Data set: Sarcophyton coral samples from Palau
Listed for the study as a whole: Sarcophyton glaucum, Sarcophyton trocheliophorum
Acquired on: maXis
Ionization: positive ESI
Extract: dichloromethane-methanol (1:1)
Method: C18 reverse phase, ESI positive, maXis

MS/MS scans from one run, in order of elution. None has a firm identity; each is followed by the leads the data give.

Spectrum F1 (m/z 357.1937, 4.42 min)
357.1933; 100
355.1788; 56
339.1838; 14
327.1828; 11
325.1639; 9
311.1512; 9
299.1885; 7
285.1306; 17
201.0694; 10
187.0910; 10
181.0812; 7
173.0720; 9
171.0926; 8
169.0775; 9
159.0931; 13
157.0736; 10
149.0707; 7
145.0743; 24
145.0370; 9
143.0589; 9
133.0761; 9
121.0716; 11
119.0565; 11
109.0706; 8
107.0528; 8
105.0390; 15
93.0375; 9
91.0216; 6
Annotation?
Precursor loses CH2O to 327.1828, C2H6O to 311.1512. Fragments with one fitting formula: 133.0761 C8H9N2+. No confident formula. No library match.

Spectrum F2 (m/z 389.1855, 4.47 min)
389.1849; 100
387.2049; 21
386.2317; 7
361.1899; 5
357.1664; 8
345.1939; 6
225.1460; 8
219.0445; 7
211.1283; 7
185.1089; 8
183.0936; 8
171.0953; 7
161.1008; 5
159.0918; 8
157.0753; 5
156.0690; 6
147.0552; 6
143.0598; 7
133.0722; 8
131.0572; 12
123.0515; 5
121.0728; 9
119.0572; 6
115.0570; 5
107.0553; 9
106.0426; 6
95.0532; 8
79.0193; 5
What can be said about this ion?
Ion formula probably C24H25N2O3+. A better scan would help confirm this.

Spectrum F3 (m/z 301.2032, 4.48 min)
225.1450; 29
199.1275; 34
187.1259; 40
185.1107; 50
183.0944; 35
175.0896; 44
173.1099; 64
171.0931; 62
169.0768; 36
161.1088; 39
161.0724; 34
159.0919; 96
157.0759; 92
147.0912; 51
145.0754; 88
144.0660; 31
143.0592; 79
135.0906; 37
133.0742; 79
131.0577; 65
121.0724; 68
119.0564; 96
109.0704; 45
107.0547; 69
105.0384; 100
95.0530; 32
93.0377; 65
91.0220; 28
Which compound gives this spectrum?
Fragments with one fitting formula: 159.0919 C10H11N2+, 157.0759 C10H9N2+, 145.0754 C9H9N2+. Commonly read as 159.0919 (tryptophan immonium), though other structures fit. No confident formula. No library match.

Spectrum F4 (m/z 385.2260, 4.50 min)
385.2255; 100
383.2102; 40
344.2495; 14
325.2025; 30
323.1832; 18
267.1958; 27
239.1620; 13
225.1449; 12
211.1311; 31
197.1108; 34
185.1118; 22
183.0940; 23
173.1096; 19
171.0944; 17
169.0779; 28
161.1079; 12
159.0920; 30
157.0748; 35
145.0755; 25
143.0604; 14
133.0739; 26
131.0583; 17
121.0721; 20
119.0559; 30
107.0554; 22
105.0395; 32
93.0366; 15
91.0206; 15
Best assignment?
Fragments with one fitting formula: 161.1079 C10H13N2+, 159.0920 C10H11N2+, 145.0755 C9H9N2+, 143.0604 C9H7N2+. Commonly read as 159.0920 (tryptophan immonium), though other structures fit. No confident formula. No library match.

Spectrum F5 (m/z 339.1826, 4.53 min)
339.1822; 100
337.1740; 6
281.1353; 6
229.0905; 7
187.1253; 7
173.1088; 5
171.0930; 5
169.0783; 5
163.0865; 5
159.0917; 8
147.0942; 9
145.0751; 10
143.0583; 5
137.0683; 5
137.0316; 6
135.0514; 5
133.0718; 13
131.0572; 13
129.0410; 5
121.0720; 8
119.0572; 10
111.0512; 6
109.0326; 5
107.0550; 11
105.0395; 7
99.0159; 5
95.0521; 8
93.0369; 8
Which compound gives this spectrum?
Ion formula probably C19H23N4O2+. A better scan would help confirm this.

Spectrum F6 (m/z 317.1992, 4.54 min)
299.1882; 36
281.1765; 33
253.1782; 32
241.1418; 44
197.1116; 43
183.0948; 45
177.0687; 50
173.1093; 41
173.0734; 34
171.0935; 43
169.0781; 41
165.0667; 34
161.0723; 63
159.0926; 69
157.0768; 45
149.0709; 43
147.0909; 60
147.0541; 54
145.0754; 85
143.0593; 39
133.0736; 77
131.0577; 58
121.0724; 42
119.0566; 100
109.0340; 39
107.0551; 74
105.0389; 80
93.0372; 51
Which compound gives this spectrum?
Precursor loses H2O to 299.1882, 2 H2O to 281.1765. No confident formula. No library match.

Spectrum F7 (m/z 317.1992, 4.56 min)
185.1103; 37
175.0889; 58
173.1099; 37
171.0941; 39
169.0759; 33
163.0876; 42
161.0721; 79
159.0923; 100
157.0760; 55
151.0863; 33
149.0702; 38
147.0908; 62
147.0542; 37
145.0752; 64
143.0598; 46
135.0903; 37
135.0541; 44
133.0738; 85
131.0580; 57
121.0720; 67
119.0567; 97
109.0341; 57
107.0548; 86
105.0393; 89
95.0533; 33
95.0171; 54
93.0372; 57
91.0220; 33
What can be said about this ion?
Fragments with one fitting formula: 159.0923 C10H11N2+, 157.0760 C10H9N2+, 143.0598 C9H7N2+. Commonly read as 159.0923 (tryptophan immonium), though other structures fit. No confident formula. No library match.

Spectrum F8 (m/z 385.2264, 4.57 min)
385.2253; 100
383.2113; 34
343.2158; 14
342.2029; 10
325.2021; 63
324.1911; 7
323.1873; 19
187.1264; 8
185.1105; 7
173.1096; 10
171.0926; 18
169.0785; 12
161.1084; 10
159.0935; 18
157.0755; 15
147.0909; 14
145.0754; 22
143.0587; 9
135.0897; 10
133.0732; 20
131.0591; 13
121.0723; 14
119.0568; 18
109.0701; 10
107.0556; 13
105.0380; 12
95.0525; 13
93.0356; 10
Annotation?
Precursor loses C2H2O to 343.2158. Fragments with one fitting formula: 157.0755 C10H9N2+, 145.0754 C9H9N2+. No confident formula. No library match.

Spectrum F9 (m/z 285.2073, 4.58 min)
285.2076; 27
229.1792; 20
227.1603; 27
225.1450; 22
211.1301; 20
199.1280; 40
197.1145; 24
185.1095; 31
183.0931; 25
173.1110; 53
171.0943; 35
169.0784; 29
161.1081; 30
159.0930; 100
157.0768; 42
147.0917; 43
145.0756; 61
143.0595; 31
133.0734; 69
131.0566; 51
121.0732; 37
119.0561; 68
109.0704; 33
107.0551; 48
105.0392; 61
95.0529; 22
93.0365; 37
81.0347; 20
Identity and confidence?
Fragments with one fitting formula: 145.0756 C9H9N2+. No confident formula. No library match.

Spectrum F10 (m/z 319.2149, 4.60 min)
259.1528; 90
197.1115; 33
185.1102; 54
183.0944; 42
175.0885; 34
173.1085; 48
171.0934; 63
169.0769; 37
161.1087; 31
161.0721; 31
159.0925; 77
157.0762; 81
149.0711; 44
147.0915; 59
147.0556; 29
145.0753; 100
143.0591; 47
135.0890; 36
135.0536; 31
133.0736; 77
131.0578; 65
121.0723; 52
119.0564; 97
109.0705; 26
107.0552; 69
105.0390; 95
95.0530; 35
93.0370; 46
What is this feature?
Fragments with one fitting formula: 157.0762 C10H9N2+. No confident formula. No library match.

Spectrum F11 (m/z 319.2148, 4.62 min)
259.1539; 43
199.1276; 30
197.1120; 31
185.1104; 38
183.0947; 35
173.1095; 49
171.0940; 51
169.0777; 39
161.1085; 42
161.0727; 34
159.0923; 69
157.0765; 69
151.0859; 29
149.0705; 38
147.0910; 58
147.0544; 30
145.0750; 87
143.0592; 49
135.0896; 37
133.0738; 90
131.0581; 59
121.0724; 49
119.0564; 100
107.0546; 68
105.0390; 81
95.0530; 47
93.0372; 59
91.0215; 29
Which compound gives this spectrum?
Fragments with one fitting formula: 159.0923 C10H11N2+, 157.0765 C10H9N2+. Commonly read as 159.0923 (tryptophan immonium), though other structures fit. No confident formula. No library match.

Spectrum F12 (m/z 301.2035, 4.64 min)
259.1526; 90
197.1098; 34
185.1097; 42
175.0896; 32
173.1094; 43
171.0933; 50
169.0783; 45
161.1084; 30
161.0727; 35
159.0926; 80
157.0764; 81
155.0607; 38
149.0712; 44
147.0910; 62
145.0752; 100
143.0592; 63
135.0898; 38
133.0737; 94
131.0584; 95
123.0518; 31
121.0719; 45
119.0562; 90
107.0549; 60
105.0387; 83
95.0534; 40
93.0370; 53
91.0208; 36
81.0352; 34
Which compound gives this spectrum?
Fragments with one fitting formula: 157.0764 C10H9N2+, 155.0607 C10H7N2+. No confident formula. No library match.

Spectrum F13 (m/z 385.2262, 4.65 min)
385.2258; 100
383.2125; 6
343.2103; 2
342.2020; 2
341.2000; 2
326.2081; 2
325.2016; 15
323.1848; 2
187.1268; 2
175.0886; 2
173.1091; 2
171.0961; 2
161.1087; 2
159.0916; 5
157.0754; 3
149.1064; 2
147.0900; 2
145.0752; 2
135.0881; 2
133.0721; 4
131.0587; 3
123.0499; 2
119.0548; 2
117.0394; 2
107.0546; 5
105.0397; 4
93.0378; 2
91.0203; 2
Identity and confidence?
Fragments with one fitting formula: 159.0916 C10H11N2+. Commonly read as 159.0916 (tryptophan immonium), though other structures fit. No confident formula. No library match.

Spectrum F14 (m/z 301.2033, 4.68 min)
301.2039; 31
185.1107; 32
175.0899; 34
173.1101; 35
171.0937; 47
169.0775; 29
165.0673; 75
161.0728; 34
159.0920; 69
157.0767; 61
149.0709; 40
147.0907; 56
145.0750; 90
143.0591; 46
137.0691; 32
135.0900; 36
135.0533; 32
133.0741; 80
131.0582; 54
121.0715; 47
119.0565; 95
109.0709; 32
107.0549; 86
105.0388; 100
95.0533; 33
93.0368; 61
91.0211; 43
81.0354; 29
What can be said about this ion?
Fragments with one fitting formula: 159.0920 C10H11N2+. Commonly read as 159.0920 (tryptophan immonium), though other structures fit. No confident formula. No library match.

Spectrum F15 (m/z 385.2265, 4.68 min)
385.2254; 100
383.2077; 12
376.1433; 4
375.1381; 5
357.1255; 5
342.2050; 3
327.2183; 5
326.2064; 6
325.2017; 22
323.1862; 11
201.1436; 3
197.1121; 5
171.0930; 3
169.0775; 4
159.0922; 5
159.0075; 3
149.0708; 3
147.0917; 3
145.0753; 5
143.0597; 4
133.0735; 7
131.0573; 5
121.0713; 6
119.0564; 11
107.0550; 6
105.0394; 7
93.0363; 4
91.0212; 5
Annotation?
Fragments with one fitting formula: 159.0922 C10H11N2+. Commonly read as 159.0922 (tryptophan immonium), though other structures fit. No confident formula. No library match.

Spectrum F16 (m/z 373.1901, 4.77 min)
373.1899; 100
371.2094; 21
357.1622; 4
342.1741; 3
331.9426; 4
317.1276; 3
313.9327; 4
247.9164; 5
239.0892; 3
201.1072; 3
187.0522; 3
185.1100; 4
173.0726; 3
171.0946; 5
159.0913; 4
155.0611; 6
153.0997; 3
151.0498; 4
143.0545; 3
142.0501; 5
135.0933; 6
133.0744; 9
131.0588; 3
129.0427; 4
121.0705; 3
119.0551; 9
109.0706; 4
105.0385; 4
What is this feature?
Precursor loses C4H8 to 317.1276. Fragments with one fitting formula: 159.0913 C10H11N2+, 142.0501 C6H8NO3+. Commonly read as 159.0913 (tryptophan immonium), though other structures fit. No confident formula. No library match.

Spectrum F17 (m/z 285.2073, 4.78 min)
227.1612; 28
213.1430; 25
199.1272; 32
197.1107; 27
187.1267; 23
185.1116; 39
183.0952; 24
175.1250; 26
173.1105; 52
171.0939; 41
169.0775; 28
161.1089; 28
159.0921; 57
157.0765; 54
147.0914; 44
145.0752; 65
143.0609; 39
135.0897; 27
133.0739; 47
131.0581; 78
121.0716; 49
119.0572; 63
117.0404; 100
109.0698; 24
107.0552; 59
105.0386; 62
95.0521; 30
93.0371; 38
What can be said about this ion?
Fragments with one fitting formula: 159.0921 C10H11N2+, 157.0765 C10H9N2+, 143.0609 C9H7N2+. Commonly read as 159.0921 (tryptophan immonium), though other structures fit. No confident formula. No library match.

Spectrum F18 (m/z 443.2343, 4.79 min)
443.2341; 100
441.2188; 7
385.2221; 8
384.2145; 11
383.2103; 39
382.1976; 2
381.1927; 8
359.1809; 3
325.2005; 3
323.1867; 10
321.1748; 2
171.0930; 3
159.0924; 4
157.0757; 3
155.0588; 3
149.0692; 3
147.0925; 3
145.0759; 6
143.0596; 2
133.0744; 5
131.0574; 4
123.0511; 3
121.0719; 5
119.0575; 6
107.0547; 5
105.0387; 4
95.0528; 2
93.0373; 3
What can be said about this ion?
Ion formula probably C28H31N2O3+. A better scan would help confirm this.

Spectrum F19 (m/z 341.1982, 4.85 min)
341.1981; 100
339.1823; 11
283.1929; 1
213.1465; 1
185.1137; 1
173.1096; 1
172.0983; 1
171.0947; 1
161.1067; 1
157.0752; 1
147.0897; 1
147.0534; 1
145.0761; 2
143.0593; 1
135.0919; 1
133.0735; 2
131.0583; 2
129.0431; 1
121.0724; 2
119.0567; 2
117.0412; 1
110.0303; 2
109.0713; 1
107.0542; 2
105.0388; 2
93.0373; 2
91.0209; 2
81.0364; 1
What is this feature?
Fragments with one fitting formula: 145.0761 C9H9N2+, 135.0919 C8H11N2+. Tentative formulas, best first: C19H25N4O2+, score 0.11. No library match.
